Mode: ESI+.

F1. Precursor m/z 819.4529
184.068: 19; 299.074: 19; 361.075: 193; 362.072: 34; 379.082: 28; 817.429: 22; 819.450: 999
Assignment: Ion C42H68NaO14+, likely [M+Na]+ of C42H68O14; structure open. This scan alone may not settle the call. Estimated probability 0.78. Observed at 326 s.
Candidates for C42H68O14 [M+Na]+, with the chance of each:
Soyasaponin III, CC1(C)CC(O)C2(C)CCC3(C)C(=CCC4C5(C)CCC(OC6OC(C(=O)O)C(O)C(O)C6OC6OC(CO)C(O)C(O)C6O)C(C)(CO)C5CCC43C)C2C1, p=35%
CC1(C)CC2C3=CCC4C5(C)CCC(OC6OC(C(=O)O)C(O)C(O)C6OC6OC(CO)C(O)C(O)C6O)C(C)(CO)C5CCC4(C)C3(C)CCC2(C)CC1O, p=11%
not listed, p=54%
Annotated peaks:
819.450 C42H68NaO14+ precursor
361.075 C14H17O11+

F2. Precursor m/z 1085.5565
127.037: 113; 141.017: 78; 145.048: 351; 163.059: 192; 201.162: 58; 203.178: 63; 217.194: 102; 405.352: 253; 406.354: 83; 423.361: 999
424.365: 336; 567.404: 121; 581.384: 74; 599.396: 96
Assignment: [M+H]+ of C54H84O22; probably CC1=C(O)C(=O)CC(OC2CC(C)(C)CC3C4=CCC5C6(C)CCC(OC7OC(C(=O)O)C(O)C(O)C7OC7OC(CO)C(O)C(O)C7OC7OC(CO)C(O)C(O)C7O)C(C)(CO)C6CCC5(C)C4(C)CCC23C)O1 or a near isomer. Class: Prenol lipids. Estimated probability 0.70. Observed at 330 s.
Candidates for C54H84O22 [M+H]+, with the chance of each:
CC1=C(O)C(=O)CC(OC2CC(C)(C)CC3C4=CCC5C6(C)CCC(OC7OC(C(=O)O)C(O)C(O)C7OC7OC(CO)C(O)C(O)C7OC7OC(CO)C(O)C(O)C7O)C(C)(CO)C6CCC5(C)C4(C)CCC23C)O1, p=70%
CC1=C(O)C(=O)CC(OC23CCC(C)(C)CC2C2=CCC4C5(C)CCC(OC6OC(C(=O)O)C(O)C(O)C6OC6OC(CO)C(O)C(O)C6OC6OC(CO)C(O)C(O)C6O)C(C)(CO)C5CCC4(C)C2(C)CC3C)O1, p=7%
not listed, p=23%
Annotated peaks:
599.396 C29H59O12+
423.361 C30H47O+
217.194 C16H25+
203.178 C15H23+
201.162 C15H21+
163.059 C6H11O5+
145.048 C6H9O4+
141.017 C6H5O4+
127.037 C6H7O3+

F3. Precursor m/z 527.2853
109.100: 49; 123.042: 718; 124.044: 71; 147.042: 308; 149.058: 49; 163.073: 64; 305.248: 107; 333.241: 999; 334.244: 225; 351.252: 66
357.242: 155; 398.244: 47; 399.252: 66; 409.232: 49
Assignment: Ion C27H43O10+, likely [M+H]+ of C27H42O10; structure open. Estimated probability 0.85. Observed at 337 s.
Candidates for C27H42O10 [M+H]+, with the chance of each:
O=C(O)CCCCCCCCCCCCCCc1cc(O)cc(OC2OC(C(=O)O)C(O)C(O)C2O)c1 (in silico), p=15%
not listed, p=85%
Annotated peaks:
409.232 C26H33O4+
357.242 C23H33O3+
351.252 C21H35O4+
333.241 C21H33O3+
305.248 C20H33O2+
163.073 C10H11O2+
149.058 C9H9O2+
147.042 C9H7O2+
123.042 C7H7O2+
109.100 C8H13+

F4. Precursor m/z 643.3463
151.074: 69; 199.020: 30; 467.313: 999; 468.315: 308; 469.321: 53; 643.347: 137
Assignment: Ion C34H52NaO10+, likely [M+Na]+ of C34H52O10; structure open. Estimated probability 0.85. Observed at 351 s.
Annotated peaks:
643.347 C34H52NaO10+ precursor
151.074 C9H11O2+

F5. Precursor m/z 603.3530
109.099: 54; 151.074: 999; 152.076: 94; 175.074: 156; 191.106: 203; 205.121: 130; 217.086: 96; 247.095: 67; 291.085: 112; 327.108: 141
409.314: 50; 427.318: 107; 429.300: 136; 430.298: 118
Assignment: Best ion formula, uncertain: C34H51O9+. Estimated probability 0.87. Observed at 351 s.
Annotated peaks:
429.300 C27H41O4+
427.318 C28H43O3+
327.108 C15H19O8+
291.085 C15H15O6+
247.095 C14H15O4+
217.086 C13H13O3+
205.121 C13H17O2+
191.106 C12H15O2+
175.074 C11H11O2+
151.074 C9H11O2+
109.099 C8H13+

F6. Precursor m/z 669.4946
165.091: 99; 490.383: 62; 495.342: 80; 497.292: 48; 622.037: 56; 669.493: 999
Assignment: Best ion formula, uncertain: C36H70NaO9+. This ion alone may not settle the call. Observed at 360 s.

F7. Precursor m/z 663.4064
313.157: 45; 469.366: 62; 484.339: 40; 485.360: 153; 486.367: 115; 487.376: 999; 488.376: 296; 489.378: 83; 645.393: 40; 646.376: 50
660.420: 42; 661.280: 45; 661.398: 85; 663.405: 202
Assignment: Ion C35H60NaO10+, likely [M+Na]+ of C35H60O10; structure open. Class: Steroids and steroid derivatives. Estimated probability 0.80. Observed at 361 s.

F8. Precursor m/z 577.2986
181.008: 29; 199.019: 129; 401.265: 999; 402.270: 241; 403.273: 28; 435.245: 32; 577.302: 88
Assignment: [M+Na]+ of C29H46O10; probably CC(CC(=O)O)C1CCC2C3C(O)CC4CC(OC5OC(C(=O)O)C(O)C(O)C5O)CCC4(C)C3CCC12C or a near isomer. Class: Steroids and steroid derivatives. Estimated probability 0.82. Observed at 366 s.
Candidates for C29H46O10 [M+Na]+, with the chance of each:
CC(CC(=O)OC1OC(C(=O)O)C(O)C(O)C1O)C1CCC2C3C(O)CC4CC(O)CCC4(C)C3CCC12C, p=7%
CC(CC(=O)O)C1CCC2C3C(O)CC4CC(OC5OC(C(=O)O)C(O)C(O)C5O)CCC4(C)C3CCC12C, p=4%
not listed, p=89%
Annotated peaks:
199.019 C6H8NaO6+

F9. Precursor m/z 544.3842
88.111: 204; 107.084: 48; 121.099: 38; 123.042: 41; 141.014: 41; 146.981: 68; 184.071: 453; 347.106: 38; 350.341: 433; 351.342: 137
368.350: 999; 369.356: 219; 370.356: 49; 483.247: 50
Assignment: Precursor loses C6H8O6 to 368.350. Low-mass fragments fit 88.111 C5H14N+. Observed at 372 s.

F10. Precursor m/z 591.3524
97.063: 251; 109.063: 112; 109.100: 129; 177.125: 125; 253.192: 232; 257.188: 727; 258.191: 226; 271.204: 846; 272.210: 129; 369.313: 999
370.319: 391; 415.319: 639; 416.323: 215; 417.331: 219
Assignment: Precursor loses C6H8O6 to 415.319. Observed at 375 s.

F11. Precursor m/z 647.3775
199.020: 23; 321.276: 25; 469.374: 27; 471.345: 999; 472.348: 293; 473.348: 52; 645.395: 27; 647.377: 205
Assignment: Ion C34H56NaO10+, likely [M+Na]+ of C34H56O10; structure open. Estimated probability 0.87. Observed at 380 s.

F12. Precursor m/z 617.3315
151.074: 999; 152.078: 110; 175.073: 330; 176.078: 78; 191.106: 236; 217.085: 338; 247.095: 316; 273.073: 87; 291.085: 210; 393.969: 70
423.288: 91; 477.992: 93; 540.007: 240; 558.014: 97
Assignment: Best ion formula, uncertain: C34H49O10+. Estimated probability 0.75. Observed at 384 s.
Annotated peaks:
291.085 C15H15O6+
273.073 C15H13O5+
247.095 C14H15O4+
217.085 C13H13O3+
191.106 C12H15O2+
175.073 C11H11O2+
151.074 C9H11O2+

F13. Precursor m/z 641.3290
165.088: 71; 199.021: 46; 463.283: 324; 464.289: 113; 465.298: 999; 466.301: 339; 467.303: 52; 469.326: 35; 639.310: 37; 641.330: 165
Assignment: Best ion formula, uncertain: C34H50NaO10+. Estimated probability 0.88. Observed at 387 s.

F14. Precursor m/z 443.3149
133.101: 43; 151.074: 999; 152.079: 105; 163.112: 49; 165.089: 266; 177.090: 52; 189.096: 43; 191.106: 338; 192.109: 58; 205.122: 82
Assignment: Tentatively CC(=CCCC1(C)CCc2c(C)c(O)cc(C)c2O1)CCC=C(C)CCCC(C)C(=O)O or a related isomer (C28H42O4, [M+H]+). Class: Prenol lipids. Estimated probability 0.52. Observed at 387 s.
Candidates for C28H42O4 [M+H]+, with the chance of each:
CC(=CCCC1(C)CCc2c(C)c(O)cc(C)c2O1)CCC=C(C)CCCC(C)C(=O)O, p=8%
COc1cc(C)c2c(c1)CCC(C)(CCC=C(C)CCC=C(C)CCCC(C)C(=O)O)O2, p=8%
CC(=CCCC1(C)CCc2cc(O)c(C)c(C)c2O1)CCC=C(C)CCCC(C)C(=O)O (in silico), p=7%
COC(=O)C(C)CCCC(C)=CCCC(C)=CCCC1(C)CCc2cc(O)cc(C)c2O1, p=4%
not listed, p=73%
Annotated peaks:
205.122 C13H17O2+
191.106 C12H15O2+
177.090 C11H13O2+
165.089 C10H13O2+
163.112 C11H15O+
151.074 C9H11O2+
133.101 C10H13+

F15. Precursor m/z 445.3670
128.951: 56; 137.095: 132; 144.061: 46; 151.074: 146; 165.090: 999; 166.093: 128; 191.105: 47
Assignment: Ion C29H49O3+, likely [M+H]+ of C29H48O3; structure open. Class: Prenol lipids. Estimated probability 0.90. Observed at 388 s.
Candidates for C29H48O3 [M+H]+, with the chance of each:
Cc1c(C)c2c(c(C)c1O)CCC(C)(CCCC(C)CCCC(C)CCCC(C)C=O)O2 (in silico), p=9%
Cc1c(C)c2c(c(C)c1O)CCC(C)(CCCC(C)CCCC(C)CCCC1(C)CO1)O2 (in silico), p=4%
Cc1c(C)c2c(c(C)c1O)CC(=O)C(C)(CCCC(C)CCCC(C)CCCC(C)C)O2, p=3%
not listed, p=84%
Annotated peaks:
191.105 C12H15O2+
165.090 C10H13O2+
151.074 C9H11O2+
137.095 C9H13O+

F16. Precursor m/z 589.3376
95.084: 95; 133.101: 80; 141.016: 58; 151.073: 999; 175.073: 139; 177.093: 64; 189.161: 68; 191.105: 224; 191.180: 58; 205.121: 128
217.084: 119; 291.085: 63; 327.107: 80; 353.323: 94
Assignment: Best ion formula, uncertain: C33H49O9+. Estimated probability 0.54. Observed at 393 s.
Annotated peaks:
327.107 C15H19O8+
291.085 C15H15O6+
217.084 C13H13O3+
205.121 C13H17O2+
191.105 C12H15O2+
189.161 C14H21+
175.073 C11H11O2+
151.073 C9H11O2+
141.016 C6H5O4+
133.101 C10H13+
95.084 C7H11+

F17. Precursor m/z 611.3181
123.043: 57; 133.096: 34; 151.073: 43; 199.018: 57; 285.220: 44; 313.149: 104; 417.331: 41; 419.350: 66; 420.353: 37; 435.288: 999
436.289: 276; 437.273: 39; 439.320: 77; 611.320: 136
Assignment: Tentative formulas, best first: C33H48NaO9+, score 0.26. Precursor loses C6H8O6 to 435.288. Observed at 393 s.

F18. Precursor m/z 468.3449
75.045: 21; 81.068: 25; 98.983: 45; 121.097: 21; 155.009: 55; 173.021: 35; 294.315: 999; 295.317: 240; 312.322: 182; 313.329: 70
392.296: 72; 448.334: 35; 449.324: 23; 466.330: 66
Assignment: Likely the lipid LPE O-18:0 (C23H50NO6P, [M+H]+). Estimated probability 0.88. Observed at 430 s.
Annotated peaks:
312.322 C20H42NO+
294.315 C20H40N+
155.009 C3H8O5P+
98.983 H4O4P+

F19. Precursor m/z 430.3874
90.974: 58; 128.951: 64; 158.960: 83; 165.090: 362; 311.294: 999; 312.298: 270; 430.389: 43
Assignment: Tentatively bis(2-hydroxyethyl)-methyl-(2-octadecanoyloxyethyl)azanium, CCCCCCCCCCCCCCCCCC(=O)OCC[N+](C)(CCO)CCO or a related isomer (C25H52NO4, [M]+). This scan alone may not settle the call. Estimated probability 0.56. Observed at 433 s.
Candidates, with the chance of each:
bis(2-hydroxyethyl)-methyl-(2-octadecanoyloxyethyl)azanium, CCCCCCCCCCCCCCCCCC(=O)OCC[N+](C)(CCO)CCO as [M]+, p=56%
2-(2-prop-2-enoxyethoxy)ethyl octadecanoate, C=CCOCCOCCOC(=O)CCCCCCCCCCCCCCCCC as [M+NH4]+, p=3%
2-[2-[2-(methylamino)ethoxy]ethoxy]ethyl octadecanoate, CCCCCCCCCCCCCCCCCC(=O)OCCOCCOCCNC as [M+H]+, p=3%
not listed, p=38%
Annotated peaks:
430.389 C25H52NO4+ precursor
311.294 C20H39O2+
165.090 C10H13O2+

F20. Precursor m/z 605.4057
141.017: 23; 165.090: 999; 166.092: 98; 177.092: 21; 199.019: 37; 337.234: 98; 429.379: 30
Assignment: Ion C35H57O8+, likely [M+H]+ of C35H56O8; structure open. Class: Prenol lipids. Estimated probability 0.77. Observed at 436 s.
Annotated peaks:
337.234 C20H33O4+
165.090 C10H13O2+

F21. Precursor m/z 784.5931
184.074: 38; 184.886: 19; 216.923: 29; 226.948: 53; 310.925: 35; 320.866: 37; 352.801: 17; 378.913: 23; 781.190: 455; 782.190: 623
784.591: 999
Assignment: The ion is C42H83NNaO10+. This ion alone may not settle the call. Observed at 584 s.

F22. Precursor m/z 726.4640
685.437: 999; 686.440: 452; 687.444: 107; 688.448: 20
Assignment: Tentative formulas, best first: C35H68NO14+, score 0.09. Observed at 656 s.

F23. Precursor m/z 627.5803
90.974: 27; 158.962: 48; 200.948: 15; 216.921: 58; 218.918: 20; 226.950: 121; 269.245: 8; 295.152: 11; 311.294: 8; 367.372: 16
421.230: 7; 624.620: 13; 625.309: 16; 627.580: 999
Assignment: Reads as inorganic or metal-containing ion. Estimated probability 0.80. Observed at 675 s.

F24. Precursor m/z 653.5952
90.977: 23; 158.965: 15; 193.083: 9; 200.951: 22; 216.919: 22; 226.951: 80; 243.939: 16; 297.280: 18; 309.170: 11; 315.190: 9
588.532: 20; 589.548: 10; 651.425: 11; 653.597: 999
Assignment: Reads as inorganic or metal-containing ion. This scan alone may not settle the call. Estimated probability 0.78. Observed at 676 s.

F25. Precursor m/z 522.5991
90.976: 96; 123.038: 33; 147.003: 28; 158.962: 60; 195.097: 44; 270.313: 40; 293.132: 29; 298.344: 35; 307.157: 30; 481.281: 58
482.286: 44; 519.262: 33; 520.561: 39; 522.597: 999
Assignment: Best ion formula, uncertain: C36H76N+. This scan alone may not settle the call. Observed at 685 s.

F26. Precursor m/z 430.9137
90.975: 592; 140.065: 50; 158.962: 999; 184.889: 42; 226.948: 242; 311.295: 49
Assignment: Reads as inorganic or metal-containing ion. Estimated probability 0.80. Observed at 732 s.

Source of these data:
Source: Mus musculus
Mass spectrometer: maXis
Material: feces
Extract: 50% methanol
Method: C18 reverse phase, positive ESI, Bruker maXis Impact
Time: day 0
Sex: female
Treatment: Salmonella infection
Health: healthy
Project: SEED - Mouse Fecal Samples
Accession: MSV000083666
